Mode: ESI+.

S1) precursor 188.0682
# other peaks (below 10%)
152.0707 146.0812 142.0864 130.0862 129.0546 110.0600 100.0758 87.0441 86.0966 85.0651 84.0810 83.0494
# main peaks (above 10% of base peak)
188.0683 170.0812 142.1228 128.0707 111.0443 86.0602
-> By mass alone: 111.0443 C6H7O2+, 100.0758 C5H10NO+, 86.0602 C4H8NO+, 84.0810 C5H10N+. Candidate ion formulas, none certain: C9H11NNaO2+ 0.10. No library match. Observed at 0.5 min.

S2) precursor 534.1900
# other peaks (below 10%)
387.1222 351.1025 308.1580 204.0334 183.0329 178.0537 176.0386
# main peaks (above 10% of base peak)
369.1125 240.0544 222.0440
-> Candidate ion formulas, none certain: C25H32N3O8S+ 0.10. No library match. Observed at 0.6 min.

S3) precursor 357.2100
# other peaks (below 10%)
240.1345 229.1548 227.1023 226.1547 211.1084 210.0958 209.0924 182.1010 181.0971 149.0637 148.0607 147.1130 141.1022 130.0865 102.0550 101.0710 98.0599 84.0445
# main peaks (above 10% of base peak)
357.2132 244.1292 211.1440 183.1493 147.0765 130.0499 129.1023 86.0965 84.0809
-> By mass alone: 147.0765 C5H11N2O3+, 130.0499 C5H8NO3+, 129.1023 C6H13N2O+, 86.0965 C5H12N+, 84.0809 C5H10N+, 84.0445 C4H6NO+. Commonly read as 84.0809 (lysine or pipecolate immonium), though other structures fit. No formula scored well. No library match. Observed at 0.6 min.

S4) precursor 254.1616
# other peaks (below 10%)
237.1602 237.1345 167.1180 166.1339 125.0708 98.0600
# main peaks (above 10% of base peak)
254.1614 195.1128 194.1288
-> [M+H]+ of C11H19N5O2; a weak lead is Verpacamide A, NC(N)=NCCCC1NC(=O)C2CCCN2C1=O or something close to it. Class: Carboxylic acids and derivatives. Observed at 0.6 min.
Fragment ions: m/z 167.1180 C9H15N2O+ loss of C2H5N3O | m/z 194.1288 C10H16N3O+ loss of CH4N2O | m/z 195.1128 C10H15N2O2+ loss of CH5N3 | m/z 237.1345 C11H17N4O2+ loss of NH3 | m/z 254.1614 precursor
Ranked candidates for C11H19N5O2 [M+H]+: Verpacamide A, NC(N)=NCCCC1NC(=O)C2CCCN2C1=O, p=60% | something else, p=40%

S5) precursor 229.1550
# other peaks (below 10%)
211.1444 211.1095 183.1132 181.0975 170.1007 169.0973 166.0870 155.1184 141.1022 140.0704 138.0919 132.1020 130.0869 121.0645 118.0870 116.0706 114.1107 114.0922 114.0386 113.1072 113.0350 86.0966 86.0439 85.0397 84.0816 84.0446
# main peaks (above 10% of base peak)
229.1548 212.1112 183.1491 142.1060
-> The ion is C11H21N2O3+. Class: Carboxylic acids and derivatives. Possibly formed in the source. Observed at 0.7 min.
Fragment ions: m/z 84.0446 C4H6NO+ | m/z 85.0397 C3H5N2O+ | m/z 86.0966 C5H12N+ | m/z 113.1072 C6H13N2+ | m/z 116.0706 C5H10NO2+ | m/z 121.0645 C8H9O+ | m/z 132.1020 C6H14NO2+ loss of C5H7NO | m/z 140.0704 C7H10NO2+ loss of C4H11NO | m/z 141.1022 C7H13N2O+ loss of C4H8O2 | m/z 169.0973 C8H13N2O2+ loss of C3H8O | m/z 183.1132 C9H15N2O2+ loss of C2H6O | m/z 183.1491 C10H19N2O+ loss of CH2O2 | m/z 229.1548 precursor

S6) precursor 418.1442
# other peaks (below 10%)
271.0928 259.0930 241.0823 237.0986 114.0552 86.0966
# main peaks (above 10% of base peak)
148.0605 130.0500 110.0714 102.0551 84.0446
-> C16H24N3O10+; most likely C16H23N3O10 as [M+H]+. No structure assigned. Observed at 0.8 min.
Fragment ions: m/z 84.0446 C4H6NO+ | m/z 86.0966 C5H12N+ | m/z 102.0551 C4H8NO2+ | m/z 110.0714 C5H8N3+ | m/z 114.0552 C5H8NO2+ | m/z 130.0500 C5H8NO3+ | m/z 148.0605 C5H10NO4+ | m/z 241.0823 C10H13N2O5+ | m/z 259.0930 C10H15N2O6+ | m/z 271.0928 C11H15N2O6+

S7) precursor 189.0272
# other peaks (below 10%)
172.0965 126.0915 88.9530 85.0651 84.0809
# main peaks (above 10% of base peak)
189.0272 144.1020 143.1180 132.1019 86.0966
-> The ion is C7H6N2NaO3+. Another ion of the same compound would help confirm this. Much of the strong signal is not assigned to this ion. Observed at 0.8 min.

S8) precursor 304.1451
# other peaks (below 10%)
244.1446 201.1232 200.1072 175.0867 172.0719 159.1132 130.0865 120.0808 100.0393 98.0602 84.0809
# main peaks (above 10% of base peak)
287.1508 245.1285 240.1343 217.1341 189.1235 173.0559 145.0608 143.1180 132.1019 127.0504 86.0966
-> By mass alone: 145.0608 C5H9N2O3+, 143.1180 C7H15N2O+, 127.0504 C5H7N2O2+, 120.0808 C8H10N+, 98.0602 C5H8NO+, 86.0966 C5H12N+, 84.0809 C5H10N+. Commonly read as 86.0966 (leucine or isoleucine immonium), though other structures fit. No formula scored well. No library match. Observed at 0.9 min.

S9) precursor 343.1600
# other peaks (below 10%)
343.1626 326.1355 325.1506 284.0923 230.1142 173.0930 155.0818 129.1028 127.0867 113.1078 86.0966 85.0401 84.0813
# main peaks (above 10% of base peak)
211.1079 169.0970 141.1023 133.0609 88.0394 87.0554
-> C14H23N4O6+; most likely C14H22N4O6 as [M+H]+. No structure assigned. Observed at 0.9 min.
Fragment ions: m/z 85.0401 C3H5N2O+ | m/z 86.0966 C5H12N+ | m/z 87.0554 C3H7N2O+ | m/z 88.0394 C3H6NO2+ | m/z 113.1078 C6H13N2+ | m/z 127.0867 C6H11N2O+ | m/z 133.0609 C4H9N2O3+ | m/z 141.1023 C7H13N2O+ | m/z 169.0970 C8H13N2O2+ | m/z 211.1079 C10H15N2O3+ | m/z 230.1142 C9H16N3O4+ | m/z 326.1355 C14H20N3O6+ loss of NH3 | m/z 343.1626 precursor

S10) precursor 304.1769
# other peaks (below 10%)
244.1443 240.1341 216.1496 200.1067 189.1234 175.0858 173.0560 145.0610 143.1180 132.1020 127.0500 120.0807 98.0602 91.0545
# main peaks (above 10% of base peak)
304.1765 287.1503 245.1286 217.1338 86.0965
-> [M+H]+ of C15H21N5O2; probably N=C(N)NCCCC1NC(=O)C(Cc2ccccc2)NC1=O or a near isomer. Class: Carboxylic acids and derivatives. Observed at 1.0 min.
Fragment ions: m/z 86.0965 C5H12N+ | m/z 98.0602 C5H8NO+ | m/z 120.0807 C8H10N+ | m/z 132.1020 C6H14NO2+ | m/z 200.1067 C13H14NO+ | m/z 217.1338 C13H17N2O+ loss of C2H5N3O | m/z 244.1443 C14H18N3O+ loss of CH4N2O | m/z 245.1286 C14H17N2O2+ loss of CH5N3 | m/z 287.1503 C15H19N4O2+ loss of NH3 | m/z 304.1765 precursor
Ranked candidates for C15H21N5O2 [M+H]+: N=C(N)NCCCC1NC(=O)C(Cc2ccccc2)NC1=O, p=72% | something else, p=28%

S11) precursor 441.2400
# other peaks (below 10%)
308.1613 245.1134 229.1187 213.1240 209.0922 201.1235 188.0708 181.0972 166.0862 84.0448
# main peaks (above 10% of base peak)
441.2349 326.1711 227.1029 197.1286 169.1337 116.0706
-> By mass alone: 169.1337 C9H17N2O+, 116.0706 C5H10NO2+. No formula scored well. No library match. Observed at 1.1 min.

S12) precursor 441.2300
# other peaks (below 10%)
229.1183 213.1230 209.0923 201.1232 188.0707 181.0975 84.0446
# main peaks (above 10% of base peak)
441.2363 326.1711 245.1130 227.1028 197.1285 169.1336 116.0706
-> By mass alone: 169.1336 C9H17N2O+, 116.0706 C5H10NO2+, 84.0446 C4H6NO+. No formula scored well. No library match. Observed at 1.2 min.

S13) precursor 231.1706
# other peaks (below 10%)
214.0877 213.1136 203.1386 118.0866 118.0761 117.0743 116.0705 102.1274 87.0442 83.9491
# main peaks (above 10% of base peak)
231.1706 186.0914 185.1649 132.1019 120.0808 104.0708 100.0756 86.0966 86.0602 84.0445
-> C11H23N2O3+; most likely C11H22N2O3 as [M+H]+. No structure assigned. Class: Carboxylic acids and derivatives. This scan alone may not settle the call. Observed at 1.3 min.
Fragment ions: m/z 84.0445 C4H6NO+ | m/z 86.0602 C4H8NO+ | m/z 86.0966 C5H12N+ | m/z 87.0442 C4H7O2+ | m/z 100.0756 C5H10NO+ | m/z 104.0708 C4H10NO2+ | m/z 116.0705 C5H10NO2+ | m/z 120.0808 C8H10N+ | m/z 132.1019 C6H14NO2+ loss of C5H9NO | m/z 185.1649 C10H21N2O+ loss of CH2O2 | m/z 203.1386 C9H19N2O3+ loss of C2H4 | m/z 231.1706 precursor

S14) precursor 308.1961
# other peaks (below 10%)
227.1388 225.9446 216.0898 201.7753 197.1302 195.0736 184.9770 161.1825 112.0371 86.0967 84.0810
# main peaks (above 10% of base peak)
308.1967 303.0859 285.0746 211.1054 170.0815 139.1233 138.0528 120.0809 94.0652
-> By mass alone: 170.0815 C8H12NO3+, 139.1233 C8H15N2+, 120.0809 C8H10N+, 94.0652 C6H8N+, 84.0810 C5H10N+. Commonly read as 120.0809 (phenylalanine immonium), though other structures fit. No formula scored well. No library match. Observed at 1.4 min.

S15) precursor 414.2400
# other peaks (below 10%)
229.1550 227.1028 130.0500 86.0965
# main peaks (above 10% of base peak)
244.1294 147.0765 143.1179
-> By mass alone: 147.0765 C5H11N2O3+, 143.1179 C7H15N2O+, 130.0500 C5H8NO3+, 86.0965 C5H12N+. Candidate ion formulas, none certain: C23H32N3O4+ 0.22. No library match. Observed at 1.4 min.

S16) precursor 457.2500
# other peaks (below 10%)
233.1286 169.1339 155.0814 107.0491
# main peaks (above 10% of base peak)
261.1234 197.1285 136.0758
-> By mass alone: 136.0758 C8H10NO+. Commonly read as 136.0758 (tyrosine immonium), though other structures fit. Candidate ion formulas, none certain: C29H33N2O3+ 0.18. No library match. Observed at 1.5 min.

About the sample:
Organism or sample type: Bacillus
MS platform: Q Exactive
Study design: Bacillus strain 6639 was grown on solid medium at two temperatures, 30 C and 37 C, to compare its metabolite profiles. Uninoculated medium runs serve as controls.
Strain: 6639
Medium: M solid medium
Setting: 37 C incubation
Dataset: Bacillus 6639
Keywords: Bacillus 6639
Accession: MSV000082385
